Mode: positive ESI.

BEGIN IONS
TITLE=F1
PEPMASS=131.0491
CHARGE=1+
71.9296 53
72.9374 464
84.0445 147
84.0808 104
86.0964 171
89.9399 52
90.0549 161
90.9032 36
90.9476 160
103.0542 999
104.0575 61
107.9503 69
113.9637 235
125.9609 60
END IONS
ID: Neutral losses: CO to 103.0542. Small ions: 103.0542 C8H7+, 84.0808 C5H10N+. Eluted at 30 s.

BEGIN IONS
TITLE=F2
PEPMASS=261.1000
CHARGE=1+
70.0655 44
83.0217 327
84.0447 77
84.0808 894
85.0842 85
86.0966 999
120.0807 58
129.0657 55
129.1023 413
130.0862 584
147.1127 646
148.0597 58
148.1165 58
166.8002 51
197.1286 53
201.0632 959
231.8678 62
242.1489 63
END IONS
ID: Small ions: 147.1127 C6H15N2O2+, 130.0862 C6H12NO2+, 129.1023 C6H13N2O+, 129.0657 C5H9N2O2+, 120.0807 C8H10N+, 86.0966 C5H12N+, 84.0808 C5H10N+, 84.0447 C4H6NO+. Possible markers: 86.0966 (leucine or isoleucine immonium), 84.0808 (lysine or pipecolate immonium). Eluted at 31 s.

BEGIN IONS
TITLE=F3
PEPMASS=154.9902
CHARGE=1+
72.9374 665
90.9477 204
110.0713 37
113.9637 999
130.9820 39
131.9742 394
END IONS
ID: Likely inorganic or metal-containing ion. (p = 0.80). Eluted at 31 s.

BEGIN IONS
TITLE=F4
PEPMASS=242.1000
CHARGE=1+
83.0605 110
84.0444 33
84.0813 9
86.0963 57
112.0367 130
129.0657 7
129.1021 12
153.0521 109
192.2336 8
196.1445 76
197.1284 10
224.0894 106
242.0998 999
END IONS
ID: [M+Na]+ of C9H17NO5, probably pantothenic acid, CC(C)(CO)C(O)C(=O)NCCC(=O)O. (p = 0.88). Eluted at 31 s.
Fragment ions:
m/z 84.0444 C4H6NO+
m/z 84.0813 C5H10N+
m/z 86.0963 C5H12N+
m/z 112.0367 C3H7NNaO2+
m/z 153.0521 C6H10NaO3+ (C3H7NO2 lost)
m/z 224.0894 C9H15NNaO4+ (H2O lost)
m/z 242.0998 precursor
Ranked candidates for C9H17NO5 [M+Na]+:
pantothenic acid, CC(C)(CO)C(O)C(=O)NCCC(=O)O, p=88%
something else, p=12%

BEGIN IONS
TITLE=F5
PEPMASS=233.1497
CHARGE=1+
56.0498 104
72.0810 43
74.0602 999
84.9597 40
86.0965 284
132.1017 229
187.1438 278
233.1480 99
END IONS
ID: Ion C10H21N2O4+, likely [M+H]+ of C10H20N2O4; structure open. (p = 0.98). Eluted at 32 s.
Fragment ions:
m/z 56.0498 C3H6N+
m/z 72.0810 C4H10N+
m/z 74.0602 C3H8NO+
m/z 86.0965 C5H12N+
m/z 132.1017 C6H14NO2+
m/z 187.1438 C9H19N2O2+ (CH2O2 lost)
m/z 233.1480 precursor
Ranked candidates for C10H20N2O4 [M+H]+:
Threonylleucine, CC(C)CC(NC(=O)C(N)C(C)O)C(=O)O, p=30%
Thr-Ile, CCC(C)C(NC(=O)C(N)C(C)O)C(=O)O, p=10%
something else, p=60%

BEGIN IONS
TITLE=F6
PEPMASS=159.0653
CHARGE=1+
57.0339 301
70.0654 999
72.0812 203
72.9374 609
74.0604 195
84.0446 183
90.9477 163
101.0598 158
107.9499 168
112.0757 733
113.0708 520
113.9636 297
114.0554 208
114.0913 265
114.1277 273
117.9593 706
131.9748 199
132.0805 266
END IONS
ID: Small ions: 114.0554 C5H8NO2+, 113.0708 C5H9N2O+, 101.0598 C5H9O2+, 84.0446 C4H6NO+, 57.0339 C3H5O+. Possible markers: 84.0446 (glutamate or glutamine fragment). Eluted at 33 s.

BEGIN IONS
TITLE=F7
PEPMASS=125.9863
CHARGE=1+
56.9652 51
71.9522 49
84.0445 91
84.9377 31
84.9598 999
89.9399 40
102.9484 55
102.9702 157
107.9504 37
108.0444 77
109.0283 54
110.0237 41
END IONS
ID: Likely calcium adduct ion: CaC3H4NO2+. (p = 0.65). Eluted at 34 s.

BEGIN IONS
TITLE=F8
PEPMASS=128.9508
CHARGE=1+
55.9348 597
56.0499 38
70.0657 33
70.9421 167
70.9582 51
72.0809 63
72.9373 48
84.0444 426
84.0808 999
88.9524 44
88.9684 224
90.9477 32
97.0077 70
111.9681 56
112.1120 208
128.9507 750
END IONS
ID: Likely inorganic or metal-containing ion. (p = 0.80). Eluted at 34 s.

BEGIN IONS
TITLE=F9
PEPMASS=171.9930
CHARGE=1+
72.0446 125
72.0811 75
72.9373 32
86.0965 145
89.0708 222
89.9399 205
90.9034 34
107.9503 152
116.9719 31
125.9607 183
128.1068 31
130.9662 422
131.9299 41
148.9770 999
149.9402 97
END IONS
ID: Likely inorganic or metal-containing ion. (p = 0.80). Eluted at 35 s.

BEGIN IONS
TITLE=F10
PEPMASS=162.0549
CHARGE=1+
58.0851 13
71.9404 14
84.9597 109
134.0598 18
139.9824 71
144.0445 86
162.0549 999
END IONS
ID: Best ion formula, uncertain: C9H8NO2+. Eluted at 37 s.

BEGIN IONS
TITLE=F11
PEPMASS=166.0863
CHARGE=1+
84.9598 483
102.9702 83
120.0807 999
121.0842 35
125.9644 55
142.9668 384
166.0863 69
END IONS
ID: [M+H]+ of C9H11NO2, probably Phenylalanine, NC(Cc1ccccc1)C(=O)O. (p = 0.86). Eluted at 38 s.
Fragment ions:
m/z 120.0807 C8H10N+ phenylalanine immonium
m/z 166.0863 precursor
Ranked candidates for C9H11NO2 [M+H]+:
Phenylalanine, NC(Cc1ccccc1)C(=O)O, p=86%
something else, p=14%

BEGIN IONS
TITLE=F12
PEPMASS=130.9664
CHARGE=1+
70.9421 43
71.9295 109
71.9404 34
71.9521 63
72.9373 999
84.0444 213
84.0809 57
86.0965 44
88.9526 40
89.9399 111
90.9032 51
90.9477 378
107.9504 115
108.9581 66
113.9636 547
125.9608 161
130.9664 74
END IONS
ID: Likely inorganic or metal-containing ion. (p = 0.80). Eluted at 45 s.

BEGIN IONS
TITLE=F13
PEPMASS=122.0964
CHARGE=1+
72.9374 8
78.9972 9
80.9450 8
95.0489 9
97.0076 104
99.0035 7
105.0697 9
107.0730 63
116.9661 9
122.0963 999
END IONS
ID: Ion C8H12N+, likely [M+H]+ of C8H11N; structure open. Eluted at 48 s.

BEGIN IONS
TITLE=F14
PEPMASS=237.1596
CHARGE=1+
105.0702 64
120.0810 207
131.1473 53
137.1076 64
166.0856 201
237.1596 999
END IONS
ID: Ion C13H21N2O2+, likely [M+H]+ of C13H20N2O2; structure open. (p = 0.74). Eluted at 53 s.
Fragment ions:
m/z 105.0702 C8H9+
m/z 120.0810 C8H10N+
m/z 137.1076 C8H13N2+
m/z 166.0856 C9H12NO2+ (C4H9N lost)
m/z 237.1596 precursor
Ranked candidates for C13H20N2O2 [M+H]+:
tert-butyl N-[2-(4-aminophenyl)ethyl]carbamate, CC(C)(C)OC(=O)NCCc1ccc(N)cc1, p=13%
something else, p=87%

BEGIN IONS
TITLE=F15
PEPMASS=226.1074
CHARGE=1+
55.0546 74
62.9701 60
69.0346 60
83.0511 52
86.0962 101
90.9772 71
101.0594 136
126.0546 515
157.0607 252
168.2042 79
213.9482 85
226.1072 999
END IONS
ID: Ion formula C11H16NO4+; adduct and structure open. A better scan would help confirm this. (p = 0.96). Eluted at 55 s.
Fragment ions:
m/z 55.0546 C4H7+
m/z 86.0962 C5H12N+
m/z 101.0594 C5H9O2+
m/z 126.0546 C6H8NO2+
m/z 226.1072 precursor

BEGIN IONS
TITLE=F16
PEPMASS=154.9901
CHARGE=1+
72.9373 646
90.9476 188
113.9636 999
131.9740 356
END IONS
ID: Likely inorganic or metal-containing ion. (p = 0.80). Eluted at 55 s.

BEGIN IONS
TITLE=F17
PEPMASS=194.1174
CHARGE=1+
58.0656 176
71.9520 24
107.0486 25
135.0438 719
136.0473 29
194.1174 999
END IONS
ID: Tentatively (4-carboxyphenyl)methyl-trimethylazanium, C[N+](C)(C)Cc1ccc(C(=O)O)cc1 (C11H16NO2, [M]+). (p = 0.58). Eluted at 57 s.
Fragment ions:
m/z 58.0656 C3H8N+
m/z 135.0438 C8H7O2+ (C3H9N lost)
m/z 194.1174 precursor
Ranked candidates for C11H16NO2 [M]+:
(4-carboxyphenyl)methyl-trimethylazanium, C[N+](C)(C)Cc1ccc(C(=O)O)cc1, p=58%
(3-carboxyphenyl)methyl-trimethylazanium, C[N+](C)(C)Cc1cccc(C(=O)O)c1, p=6%
something else, p=36%

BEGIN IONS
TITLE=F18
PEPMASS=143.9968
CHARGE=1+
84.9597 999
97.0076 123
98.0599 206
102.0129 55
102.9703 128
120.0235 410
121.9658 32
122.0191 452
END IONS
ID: Likely inorganic or metal-containing ion. A better scan would help confirm this. (p = 0.78). Eluted at 60 s.

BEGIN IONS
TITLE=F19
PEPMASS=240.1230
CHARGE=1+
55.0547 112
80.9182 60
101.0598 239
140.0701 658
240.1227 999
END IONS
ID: Best ion formula, uncertain: C12H18NO4+. (p = 0.58). Eluted at 61 s.
Fragment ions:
m/z 55.0547 C4H7+
m/z 101.0598 C5H9O2+
m/z 140.0701 C7H10NO2+
m/z 240.1227 precursor

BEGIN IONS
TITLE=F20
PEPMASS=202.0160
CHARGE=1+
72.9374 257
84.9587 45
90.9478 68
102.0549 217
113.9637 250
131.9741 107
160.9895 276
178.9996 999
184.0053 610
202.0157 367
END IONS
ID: Likely iron adduct ion: FeC6H12NO3+. (p = 0.88). Eluted at 63 s.

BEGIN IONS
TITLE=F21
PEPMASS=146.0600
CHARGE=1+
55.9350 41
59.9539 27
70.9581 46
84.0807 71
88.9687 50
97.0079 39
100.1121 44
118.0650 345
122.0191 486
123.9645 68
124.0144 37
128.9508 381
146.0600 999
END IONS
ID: Ion formula C9H8NO+; adduct and structure open. A better scan would help confirm this. Eluted at 64 s.

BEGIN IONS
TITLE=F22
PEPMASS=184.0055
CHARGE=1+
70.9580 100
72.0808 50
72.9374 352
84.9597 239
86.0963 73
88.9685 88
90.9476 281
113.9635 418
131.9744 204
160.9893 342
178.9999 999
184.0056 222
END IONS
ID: Likely inorganic or metal-containing ion. (p = 0.80). Eluted at 65 s.

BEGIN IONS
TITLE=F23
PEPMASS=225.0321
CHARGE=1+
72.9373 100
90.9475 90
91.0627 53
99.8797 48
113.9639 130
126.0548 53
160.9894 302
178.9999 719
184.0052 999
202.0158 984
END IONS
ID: Likely iron adduct ion: FeC8H13N2O2+. (p = 0.86). Eluted at 66 s.

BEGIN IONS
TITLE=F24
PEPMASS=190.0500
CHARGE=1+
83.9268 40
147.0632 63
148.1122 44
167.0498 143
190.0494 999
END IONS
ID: Best ion formula, uncertain: C10H8NO3+. Eluted at 67 s.

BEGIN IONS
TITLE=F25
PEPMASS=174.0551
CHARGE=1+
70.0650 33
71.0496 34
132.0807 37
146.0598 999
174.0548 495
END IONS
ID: Tentatively 2-quinolinecarboxylic acid, O=C(O)c1ccc2ccccc2n1 (C10H7NO2, [M+H]+). (p = 0.61). Eluted at 67 s.
Fragment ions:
m/z 146.0598 C9H8NO+ (CO lost)
m/z 174.0548 precursor
Ranked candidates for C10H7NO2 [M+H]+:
2-quinolinecarboxylic acid, O=C(O)c1ccc2ccccc2n1, p=61%
something else, p=39%

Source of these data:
Species: Rattus norvegicus
Acquired on: Q Exactive
Sample metadata: material: cecum; extract: 50% MeOH; setting: site NY; method: C18 reverse phase, positive mode, Q Exactive
Title: CMI - SEED - Cecum Metabolomics
